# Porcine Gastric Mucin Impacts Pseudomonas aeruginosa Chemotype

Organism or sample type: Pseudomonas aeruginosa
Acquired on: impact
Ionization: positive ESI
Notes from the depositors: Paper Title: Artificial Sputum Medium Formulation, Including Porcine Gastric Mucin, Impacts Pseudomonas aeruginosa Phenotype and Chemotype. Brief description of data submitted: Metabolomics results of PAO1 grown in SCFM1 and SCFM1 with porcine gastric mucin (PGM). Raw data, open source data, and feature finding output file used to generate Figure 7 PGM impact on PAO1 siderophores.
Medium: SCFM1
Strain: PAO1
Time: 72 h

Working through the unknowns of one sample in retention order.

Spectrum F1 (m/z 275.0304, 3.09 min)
84.957 ... 4
112.019 ... 14
114.965 ... 4
120.044 ... 5 C7H6NO+
123.012 ... 26
137.005 ... 10 C7H5OS+
140.969 ... 20 C5H3NS2+•
155.993 ... 15 C6H6NS2+
159.976 ... 4 C4H4N2OS2+•
190.033 ... 9
198.930 ... 4
242.050 ... 9 C13H10N2OS+•
260.007 ... 8 C12H8N2OS2+•
275.030 ... 100 precursor
Ion C13H11N2OS2+, likely [M+H]+ of C13H10N2OS2; structure open. Confidence 0.82.
Chance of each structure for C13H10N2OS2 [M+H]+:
0.10 2-[4-(2-methyl-1,3-thiazol-4-yl)-1,3-thiazol-2-yl]phenol, Cc1nc(-c2csc(-c3ccccc3O)n2)cs1
0.08 3-[(4-thiophen-2-yl-1,3-thiazol-2-yl)amino]phenol, Oc1cccc(Nc2nc(-c3cccs3)cs2)c1
0.08 4-[(4-thiophen-2-yl-1,3-thiazol-2-yl)amino]phenol, Oc1ccc(Nc2nc(-c3cccs3)cs2)cc1
0.07 3-[4-(2-methyl-1,3-thiazol-4-yl)-1,3-thiazol-2-yl]phenol, Cc1nc(-c2csc(-c3cccc(O)c3)n2)cs1
0.67 none of these

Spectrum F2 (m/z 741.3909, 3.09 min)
183.147 ... 11
217.131 ... 15
230.113 ... 100
245.126 ... 20
268.166 ... 11
337.220 ... 28
365.217 ... 26
371.209 ... 12
484.292 ... 44
512.283 ... 80
513.299 ... 11
594.320 ... 12
724.363 ... 13 C36H50N7O9+ (NH3 lost)
741.389 ... 82 precursor
[M+H]+ of C36H52N8O9; a weak lead is CCC(C)C(NC(=O)C1CCCN1C(=O)CNC(=O)C1CCCN1C(=O)C(N)Cc1ccccc1)C(=O)N1CCCC1C(=O)NC(CC(N)=O)C(=O)O or something close to it. A better scan would help confirm this. Confidence 0.55.
Chance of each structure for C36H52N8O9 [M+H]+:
0.55 CCC(C)C(NC(=O)C1CCCN1C(=O)CNC(=O)C1CCCN1C(=O)C(N)Cc1ccccc1)C(=O)N1CCCC1C(=O)NC(CC(N)=O)C(=O)O
0.45 none of these

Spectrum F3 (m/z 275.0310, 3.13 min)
98.005 ... 12 C4H4NS+
112.020 ... 33 C5H6NS+
120.044 ... 7 C7H6NO+
123.013 ... 42 C6H5NS+•
137.004 ... 28 C7H5OS+
140.968 ... 29 C5H3NS2+•
149.022 ... 7
155.992 ... 18 C6H6NS2+
159.093 ... 8
172.002 ... 9
188.983 ... 7
203.997 ... 7
260.010 ... 8
275.031 ... 100 precursor
Ion C13H11N2OS2+, likely [M+H]+ of C13H10N2OS2; structure open. A better scan would help confirm this. Confidence 0.76.
Chance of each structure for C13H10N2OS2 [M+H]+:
0.06 2-[4-(2-methyl-1,3-thiazol-4-yl)-1,3-thiazol-2-yl]phenol, Cc1nc(-c2csc(-c3ccccc3O)n2)cs1
0.05 4-[(4-thiophen-2-yl-1,3-thiazol-2-yl)amino]phenol, Oc1ccc(Nc2nc(-c3cccs3)cs2)cc1
0.05 3-[4-(2-methyl-1,3-thiazol-4-yl)-1,3-thiazol-2-yl]phenol, Cc1nc(-c2csc(-c3cccc(O)c3)n2)cs1
0.05 3-[(4-thiophen-2-yl-1,3-thiazol-2-yl)amino]phenol, Oc1cccc(Nc2nc(-c3cccs3)cs2)c1
0.79 none of these

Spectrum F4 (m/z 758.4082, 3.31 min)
140.067 ... 22
217.127 ... 7
227.102 ... 31
245.132 ... 14 C19H17+
280.085 ... 6
344.182 ... 100
415.239 ... 8
471.223 ... 7
561.262 ... 7 C26H37N6O8+
574.254 ... 7
588.300 ... 28
644.014 ... 7
674.282 ... 6
758.403 ... 33 precursor
Ion C37H56N7O10+, likely [M+H]+ of C37H55N7O10; structure open. A better scan would help confirm this. Confidence 0.76.
Chance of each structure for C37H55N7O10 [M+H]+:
0.11 CC(NC(=O)C(N)C(C)C)C(=O)N1CCCC1C(=O)NC(Cc1ccccc1)C(=O)N1CCCC1C(=O)NC(CCC(=O)O)C(=O)NC(C(=O)O)C(C)C (in silico)
0.89 none of these

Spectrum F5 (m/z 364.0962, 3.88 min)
70.061 ... 8
98.059 ... 26 C5H8NO+
116.070 ... 13 C5H10NO2+
120.042 ... 18
137.002 ... 16
144.064 ... 24 C6H10NO3+
148.025 ... 5
161.990 ... 5
176.015 ... 11 C9H6NOS+
203.027 ... 42 C10H7N2OS+
205.041 ... 8 C10H9N2OS+
221.037 ... 100 C10H9N2O2S+
361.231 ... 5
364.096 ... 13 precursor
Best ion formula, uncertain: C16H18N3O5S+. Confidence 0.57.

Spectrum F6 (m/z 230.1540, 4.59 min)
84.957 ... 6
107.928 ... 5
130.066 ... 9 C9H8N+
133.970 ... 6
152.978 ... 5
159.067 ... 100 C10H9NO+•
172.073 ... 39
179.031 ... 7
230.153 ... 73 precursor
Best ion formula, uncertain: C15H20NO+. The call may need more than this one scan. Confidence 0.80.
Chance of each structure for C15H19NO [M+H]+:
0.14 2-hexyl-1H-quinolin-4-one, CCCCCCc1cc(=O)c2ccccc2[nH]1 (in silico)
0.05 2-(2,3-dimethylbutyl)quinoline-4-one, CC(C)C(C)Cc1cc(=O)c2ccccc2[nH]1
0.81 none of these

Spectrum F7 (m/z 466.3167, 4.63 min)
76.037 ... 12
158.081 ... 29 C7H12NO3+ (*C(C)CCC(=O)NCC(=O)O)
197.129 ... 13
199.148 ... 14 C15H19+
209.130 ... 34
215.178 ... 15 C16H23+
227.144 ... 17
229.157 ... 14 C16H21O+
241.196 ... 17
295.240 ... 11
319.241 ... 35 C24H31+
337.252 ... 66 C24H33O+
338.255 ... 25
412.283 ... 100 C26H38NO3+ (3 H2O lost)
Likely glycocholic acid, CC(CCC(=O)NCC(=O)O)C1CCC2C3C(O)CC4CC(O)CCC4(C)C3CC(O)C12C (C26H43NO6, [M+H]+). Class: Steroids and steroid derivatives. Confidence 0.84.
Chance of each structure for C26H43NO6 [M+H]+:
0.84 glycocholic acid, CC(CCC(=O)NCC(=O)O)C1CCC2C3C(O)CC4CC(O)CCC4(C)C3CC(O)C12C
0.16 none of these

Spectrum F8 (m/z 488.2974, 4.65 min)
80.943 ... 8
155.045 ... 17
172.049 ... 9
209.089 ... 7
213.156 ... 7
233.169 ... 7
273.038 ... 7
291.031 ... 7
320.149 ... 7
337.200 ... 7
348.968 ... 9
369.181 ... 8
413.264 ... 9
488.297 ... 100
Ion C26H43NNaO6+, likely [M+Na]+ of C26H43NO6; structure open.

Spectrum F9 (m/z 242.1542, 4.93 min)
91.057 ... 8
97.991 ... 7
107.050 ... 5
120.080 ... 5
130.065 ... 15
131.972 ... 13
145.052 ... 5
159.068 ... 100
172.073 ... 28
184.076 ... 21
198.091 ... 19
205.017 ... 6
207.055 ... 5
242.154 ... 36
The ion is C16H20NO+. A better scan would help confirm this.

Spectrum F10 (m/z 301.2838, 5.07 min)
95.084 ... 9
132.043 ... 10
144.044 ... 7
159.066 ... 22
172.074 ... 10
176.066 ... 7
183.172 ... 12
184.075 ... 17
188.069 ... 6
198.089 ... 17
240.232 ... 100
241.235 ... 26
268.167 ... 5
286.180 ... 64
[M+H]+ of C17H36N2O2; a weak lead is lauramidopropyl dimethylamine oxide, CCCCCCCCCCCC(=O)NCCC[N+](C)(C)[O-] or something close to it. Much of the strong signal is not assigned to this ion.

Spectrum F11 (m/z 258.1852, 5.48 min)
84.958 ... 3
97.991 ... 3
111.088 ... 2
143.995 ... 7
153.071 ... 3
159.067 ... 66 C10H9NO+•
160.983 ... 2
172.075 ... 47 C11H10NO+ (C6H14 lost)
173.080 ... 8
175.059 ... 3
186.089 ... 6 C12H12NO+ (C5H12 lost)
199.093 ... 3
256.169 ... 7
258.185 ... 100 precursor
[M+H]+ of C17H23NO; best candidate, uncertain: 2-n-octyl-4-hydroxyquinoline, CCCCCCCCc1cc(=O)c2ccccc2[nH]1. Class: Quinolines and derivatives. Confidence 0.61.
Chance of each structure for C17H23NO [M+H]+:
0.61 2-n-octyl-4-hydroxyquinoline, CCCCCCCCc1cc(=O)c2ccccc2[nH]1
0.05 2-(6-methylheptyl)-1H-quinolin-4-one, CC(C)CCCCCc1cc(=O)c2ccccc2[nH]1
0.04 2-(4-methylheptyl)-1H-quinolin-4-one, CCCC(C)CCCc1cc(=O)c2ccccc2[nH]1
0.30 none of these

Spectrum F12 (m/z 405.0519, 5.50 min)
185.042 ... 14 C12H9S+
194.004 ... 5
214.995 ... 5
219.002 ... 18 C12H8ClS+
221.000 ... 8
250.976 ... 5
261.069 ... 9
262.081 ... 16 C18H14S+•
297.044 ... 7 C21H10Cl+
321.204 ... 5
328.014 ... 83 C18H13ClS2+•
330.012 ... 22
332.005 ... 5
405.053 ... 100 precursor
Ion C24H18ClS2+, likely [M]+ of C24H18ClS2; structure open. Confidence 0.85.
Chance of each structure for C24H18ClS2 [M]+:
0.18 Clc1ccc(Sc2ccc([S+](c3ccccc3)c3ccccc3)cc2)cc1 (in silico)
0.08 (4-chlorophenyl)-phenyl-(4-phenylsulfanylphenyl)sulfanium, Clc1ccc([S+](c2ccccc2)c2ccc(Sc3ccccc3)cc2)cc1
0.74 none of these

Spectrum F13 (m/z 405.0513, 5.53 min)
68.045 ... 13
133.968 ... 10
185.040 ... 30 C12H9S+
219.003 ... 26 C12H8ClS+
221.001 ... 14
253.983 ... 6
263.085 ... 6 C21H11+
272.981 ... 6
296.039 ... 9
321.211 ... 13
328.014 ... 100 C18H13ClS2+•
330.009 ... 14
373.970 ... 7
405.051 ... 69 precursor
Ion C24H18ClS2+, likely [M]+ of C24H18ClS2; structure open. Confidence 0.84.
Chance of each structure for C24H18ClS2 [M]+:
0.18 Clc1ccc(Sc2ccc([S+](c3ccccc3)c3ccccc3)cc2)cc1 (in silico)
0.08 (4-chlorophenyl)-phenyl-(4-phenylsulfanylphenyl)sulfanium, Clc1ccc([S+](c2ccccc2)c2ccc(Sc3ccccc3)cc2)cc1
0.74 none of these

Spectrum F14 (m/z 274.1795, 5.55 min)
81.067 ... 5
120.043 ... 11 C7H6NO+
130.065 ... 5 C9H8N+
144.043 ... 15 C9H6NO+
150.925 ... 5
152.947 ... 8
159.067 ... 100 C10H9NO+•
160.071 ... 9
162.057 ... 18
172.074 ... 25 C11H10NO+
175.065 ... 14
186.089 ... 54
214.127 ... 8
274.179 ... 53 precursor
Ion C17H24NO2+, likely [M+H]+ of C17H23NO2; structure open. A better scan would help confirm this. Confidence 0.92.
Chance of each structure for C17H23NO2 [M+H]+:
0.30 2-n-octyl-4-hydroxyquinoline N-oxide, CCCCCCCCc1cc(O)c2ccccc2[n+]1[O-]
0.07 2-heptyl-1-methoxy-4(1H)-quinolinone, CCCCCCCc1cc(=O)c2ccccc2n1OC
0.04 2-(8-hydroxyoctyl)-1H-quinolin-4-one, O=c1cc(CCCCCCCCO)[nH]c2ccccc12
0.59 none of these

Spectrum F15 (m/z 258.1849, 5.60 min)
84.960 ... 3
101.949 ... 4
130.064 ... 5 C9H8N+
133.048 ... 2
144.042 ... 3
145.049 ... 2
158.058 ... 3
159.067 ... 100 C10H9NO+•
168.077 ... 4
172.075 ... 41 C11H10NO+ (C6H14 lost)
175.061 ... 5
184.072 ... 9
256.171 ... 3
258.184 ... 98 precursor
Ion C17H24NO+, likely [M+H]+ of C17H23NO; structure open. A better scan would help confirm this. Confidence 0.92.
Chance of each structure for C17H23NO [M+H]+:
0.39 2-n-octyl-4-hydroxyquinoline, CCCCCCCCc1cc(=O)c2ccccc2[nH]1
0.04 2-(6-methylheptyl)-1H-quinolin-4-one, CC(C)CCCCCc1cc(=O)c2ccccc2[nH]1
0.03 2-(5-methylheptyl)-1H-quinolin-4-one, CCC(C)CCCCc1cc(=O)c2ccccc2[nH]1
0.03 2-(4-methylheptyl)-1H-quinolin-4-one, CCCC(C)CCCc1cc(=O)c2ccccc2[nH]1
0.03 6-butyl-2-(2-methylpropyl)-1H-quinolin-4-one, CCCCc1ccc2[nH]c(CC(C)C)cc(=O)c2c1
0.48 none of these

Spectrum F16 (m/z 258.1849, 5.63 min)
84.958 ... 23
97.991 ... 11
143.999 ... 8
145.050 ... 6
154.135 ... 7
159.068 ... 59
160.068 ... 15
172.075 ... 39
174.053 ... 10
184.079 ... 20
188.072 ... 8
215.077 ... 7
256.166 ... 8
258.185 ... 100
Ion C17H24NO+, likely [M+H]+ of C17H23NO; structure open.

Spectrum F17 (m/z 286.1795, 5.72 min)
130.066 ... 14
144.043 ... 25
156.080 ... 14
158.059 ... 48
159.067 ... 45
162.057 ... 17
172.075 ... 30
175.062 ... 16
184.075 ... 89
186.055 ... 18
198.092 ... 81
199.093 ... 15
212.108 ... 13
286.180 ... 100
By mass alone: 156.080 C11H10N+.

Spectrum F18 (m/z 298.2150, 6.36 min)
130.068 ... 2
145.052 ... 3
158.061 ... 2
159.067 ... 94 C10H9NO+•
160.072 ... 10
161.075 ... 2
172.075 ... 68 C11H10NO+
173.081 ... 18
184.074 ... 7 C12H10NO+
186.090 ... 9 C12H12NO+
198.092 ... 6
210.089 ... 4
296.200 ... 12
298.216 ... 100 precursor
[M+H]+ of C20H27NO; a weak lead is CCCCCCCCC=CCc1cc(=O)c2ccccc2[nH]1 or something close to it. Class: Quinolines and derivatives. Confidence 0.52.
Chance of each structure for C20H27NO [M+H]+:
0.52 CCCCCCCCC=CCc1cc(=O)c2ccccc2[nH]1
0.06 2-[(E)-dec-1-enyl]-1-methylquinolin-4-one, CCCCCCCCC=Cc1cc(=O)c2ccccc2n1C
0.04 2-octyl-1-prop-1-enylquinolin-4-one, CC=Cn1c(CCCCCCCC)cc(=O)c2ccccc21
0.38 none of these

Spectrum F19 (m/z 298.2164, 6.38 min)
130.063 ... 3
145.052 ... 5
159.068 ... 100 C10H9NO+•
160.072 ... 14
172.075 ... 72 C11H10NO+
173.081 ... 19
184.075 ... 8 C12H10NO+
186.089 ... 6 C12H12NO+
198.090 ... 5 C13H12NO+
200.105 ... 2
210.089 ... 1
214.122 ... 2
296.200 ... 3
298.217 ... 95 precursor
[M+H]+ of C20H27NO; a weak lead is CCCCCCCCC=CCc1cc(=O)c2ccccc2[nH]1 or something close to it. Confidence 0.53.
Chance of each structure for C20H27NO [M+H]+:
0.53 CCCCCCCCC=CCc1cc(=O)c2ccccc2[nH]1
0.06 2-[(E)-dec-1-enyl]-1-methylquinolin-4-one, CCCCCCCCC=Cc1cc(=O)c2ccccc2n1C
0.04 2-octyl-1-prop-1-enylquinolin-4-one, CC=Cn1c(CCCCCCCC)cc(=O)c2ccccc21
0.37 none of these

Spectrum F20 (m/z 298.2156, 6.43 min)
131.067 ... 2
145.051 ... 4
158.060 ... 8 C10H8NO+
159.067 ... 85 C10H9NO+•
162.070 ... 2
172.075 ... 76 C11H10NO+
184.074 ... 8 C12H10NO+
186.090 ... 7 C12H12NO+
198.089 ... 8
200.105 ... 6
212.099 ... 2
228.139 ... 2
296.204 ... 6
298.217 ... 100 precursor
[M+H]+ of C20H27NO; a weak lead is CCCCCCCCC=CCc1cc(=O)c2ccccc2[nH]1 or something close to it. Class: Quinolines and derivatives. Confidence 0.51.
Chance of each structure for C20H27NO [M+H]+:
0.51 CCCCCCCCC=CCc1cc(=O)c2ccccc2[nH]1
0.06 2-[(E)-dec-1-enyl]-1-methylquinolin-4-one, CCCCCCCCC=Cc1cc(=O)c2ccccc2n1C
0.04 2-octyl-1-prop-1-enylquinolin-4-one, CC=Cn1c(CCCCCCCC)cc(=O)c2ccccc21
0.39 none of these

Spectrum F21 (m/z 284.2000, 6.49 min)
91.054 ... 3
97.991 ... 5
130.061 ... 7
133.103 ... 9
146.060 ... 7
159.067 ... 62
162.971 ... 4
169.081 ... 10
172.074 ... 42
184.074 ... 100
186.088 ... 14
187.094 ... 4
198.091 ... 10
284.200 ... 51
Tentative formulas, best first: C19H26NO+ (score 0.91, explains 53%). The first would be C19H25NO as [M+H]+. If C19H26NO+: peaks explained: 198.091 C13H12NO+, 184.074 C12H10NO+, 172.074 C11H10NO+, 146.060 C9H8NO+.

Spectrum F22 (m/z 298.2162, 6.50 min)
125.096 ... 6 C8H13O+
130.065 ... 8 C9H8N+
146.062 ... 5
158.058 ... 9 C10H8NO+
159.067 ... 100 C10H9NO+•
167.029 ... 5
172.075 ... 47 C11H10NO+
183.066 ... 11
186.092 ... 7
198.091 ... 8 C13H12NO+
211.098 ... 8
241.056 ... 5
296.202 ... 14
298.216 ... 59 precursor
Ion C20H28NO+, likely [M+H]+ of C20H27NO; structure open. Confidence 0.91.
Chance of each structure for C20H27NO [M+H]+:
0.19 2-[(Z)-undec-4-enyl]-1H-quinolin-4-one, CCCCCCC=CCCCc1cc(=O)c2ccccc2[nH]1
0.81 none of these

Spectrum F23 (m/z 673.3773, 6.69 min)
129.052 ... 1
153.129 ... 1
169.048 ... 1
171.137 ... 2 C10H19O2+
211.130 ... 6 C10H20NaO3+
315.105 ... 21
333.112 ... 4 C21H17O4+
357.187 ... 3
381.260 ... 32
485.239 ... 1
503.245 ... 11
504.248 ... 6
527.317 ... 15 C26H48NaO9+
673.376 ... 100 precursor
[M+Na]+ of C32H58O13; a weak lead is Rha-Rha-C10-C10, CCCCCCCC(CC(=O)O)OC(=O)CC(CCCCCCC)OC1OC(C)C(O)C(O)C1OC1OC(C)C(O)C(O)C1O or something close to it. Class: Fatty Acyls. Confidence 0.66.
Chance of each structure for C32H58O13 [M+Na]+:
0.66 Rha-Rha-C10-C10, CCCCCCCC(CC(=O)O)OC(=O)CC(CCCCCCC)OC1OC(C)C(O)C(O)C1OC1OC(C)C(O)C(O)C1O
0.06 CCCCCCCC(CC(=O)O)OC(=O)CC(CCCCCCC)OC1OC(C)C(O)C(OC2OC(C)C(O)C(O)C2O)C1O
0.05 CCCCCCCC(CC(=O)O)OC(=O)CC(CCCCCCC)OC1(OC2OC(C)C(O)C(O)C2O)COC(C)C(O)C1O
0.04 CCCCCC(C)C(CC(=O)O)OC(=O)CC(OC1OC(C)C(O)C(O)C1OC1OC(C)C(O)C(O)C1O)C(C)CCCCC
0.19 none of these

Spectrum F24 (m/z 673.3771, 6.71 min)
85.027 ... 2 C4H5O2+
153.126 ... 2 C10H17O+
169.047 ... 2 C6H10NaO4+
211.129 ... 5 C10H20NaO3+
315.105 ... 26
316.106 ... 2
333.115 ... 3
357.188 ... 3
381.261 ... 35
382.265 ... 8
503.245 ... 12
527.319 ... 14
528.325 ... 4
673.376 ... 100 precursor
[M+Na]+ of C32H58O13; a weak lead is Rha-Rha-C10-C10, CCCCCCCC(CC(=O)O)OC(=O)CC(CCCCCCC)OC1OC(C)C(O)C(O)C1OC1OC(C)C(O)C(O)C1O or something close to it. Confidence 0.67.
Chance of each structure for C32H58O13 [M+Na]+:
0.67 Rha-Rha-C10-C10, CCCCCCCC(CC(=O)O)OC(=O)CC(CCCCCCC)OC1OC(C)C(O)C(O)C1OC1OC(C)C(O)C(O)C1O
0.06 CCCCCCCC(CC(=O)O)OC(=O)CC(CCCCCCC)OC1OC(C)C(O)C(OC2OC(C)C(O)C(O)C2O)C1O
0.05 CCCCCCCC(CC(=O)O)OC(=O)CC(CCCCCCC)OC1(OC2OC(C)C(O)C(O)C2O)COC(C)C(O)C1O
0.04 CCCCCC(C)C(CC(=O)O)OC(=O)CC(OC1OC(C)C(O)C(O)C1OC1OC(C)C(O)C(O)C1O)C(C)CCCCC
0.18 none of these

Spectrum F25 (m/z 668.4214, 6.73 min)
85.027 ... 18 C4H5O2+
129.055 ... 30 C6H9O3+
135.116 ... 15 C10H15+
147.064 ... 12 C6H11O4+
153.127 ... 70 C10H17O+
171.137 ... 62 C10H19O2+
189.147 ... 13 C10H21O3+
211.129 ... 19
315.105 ... 99 C14H19O8+
333.114 ... 12
373.152 ... 10
381.260 ... 100
503.245 ... 31
527.320 ... 42
Ion C32H62NO13+, likely [M+NH4]+ of C32H58O13; structure open. Confidence 0.88.
Chance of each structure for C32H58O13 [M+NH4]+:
0.47 Rha-Rha-C10-C10, CCCCCCCC(CC(=O)O)OC(=O)CC(CCCCCCC)OC1OC(C)C(O)C(O)C1OC1OC(C)C(O)C(O)C1O
0.12 CCCCCCCC(CC(=O)O)OC(=O)CC(CCCCCCC)OC1OC(C)C(O)C(OC2OC(C)C(O)C(O)C2O)C1O
0.41 none of these

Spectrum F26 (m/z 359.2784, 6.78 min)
69.069 ... 14 C5H9+
81.068 ... 19
84.956 ... 19
97.063 ... 18
107.083 ... 18
112.085 ... 9
125.097 ... 10
135.116 ... 100 C10H15+
136.120 ... 10
153.126 ... 41 C10H17O+
168.957 ... 7
177.157 ... 7
228.231 ... 7
296.290 ... 9
Ion C20H39O5+, likely [M+H]+ of C20H38O5; structure open. Confidence 0.81.
Chance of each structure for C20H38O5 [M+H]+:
0.11 10-(10-hydroxydecanoyloxy)decanoic acid, O=C(O)CCCCCCCCCOC(=O)CCCCCCCCCO (in silico)
0.89 none of these

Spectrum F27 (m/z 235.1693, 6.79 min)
57.067 ... 4
85.943 ... 2
91.053 ... 4
97.988 ... 5
107.049 ... 12 C7H7O+
107.928 ... 2
123.042 ... 16 C7H7O2+
135.045 ... 8
136.056 ... 4
163.075 ... 8 C10H11O2+ (C5H12 lost)
179.106 ... 100 C11H15O2+ (*c1cc(C=O)cc(C(C)(C)C)c1O)
180.111 ... 5
219.135 ... 5 C14H19O2+ (CH4 lost)
235.169 ... 70 precursor
Likely 3,5-Ditert-butyl-4-hydroxybenzaldehyde, CC(C)(C)c1cc(C=O)cc(C(C)(C)C)c1O (C15H22O2, [M+H]+). Confidence 0.88.
Chance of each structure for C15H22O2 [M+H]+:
0.88 3,5-Ditert-butyl-4-hydroxybenzaldehyde, CC(C)(C)c1cc(C=O)cc(C(C)(C)C)c1O
0.05 3,5-Di-tert-butylsalicylaldehyde, CC(C)(C)c1cc(C=O)c(O)c(C(C)(C)C)c1
0.07 none of these

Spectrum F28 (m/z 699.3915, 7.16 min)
123.116 ... 2
169.045 ... 7 C6H10NaO4+
187.060 ... 3 C8H11O5+
211.132 ... 10 C12H19O3+
219.131 ... 2
315.106 ... 29
333.111 ... 6 C21H17O4+
357.186 ... 3 C16H30NaO7+
407.276 ... 57
409.275 ... 3 C20H41O8+
503.245 ... 10
553.332 ... 20 C28H50NaO9+
644.004 ... 2
699.391 ... 100 precursor
Ion C34H60NaO13+, likely [M+Na]+ of C34H60O13; structure open. Confidence 0.94.
Chance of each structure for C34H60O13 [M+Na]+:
0.12 CCCCCCCC=CC(CC(=O)O)OC(=O)CC(CCCCCCC)OC1OC(C)C(O)C(O)C1OC1OC(C)C(O)C(O)C1O (in silico)
0.88 none of these

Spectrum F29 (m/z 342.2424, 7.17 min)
79.055 ... 5
98.986 ... 8
158.060 ... 13 C10H8NO+
159.067 ... 59 C10H9NO+•
162.056 ... 12
172.074 ... 35 C11H10NO+
188.074 ... 15
198.087 ... 16
212.111 ... 6
228.137 ... 7 C15H18NO+
230.114 ... 6
241.240 ... 7
244.134 ... 8 C15H18NO2+ (C7H14 lost)
342.242 ... 100 precursor
Best ion formula, uncertain: C22H32NO2+. Confidence 0.84.
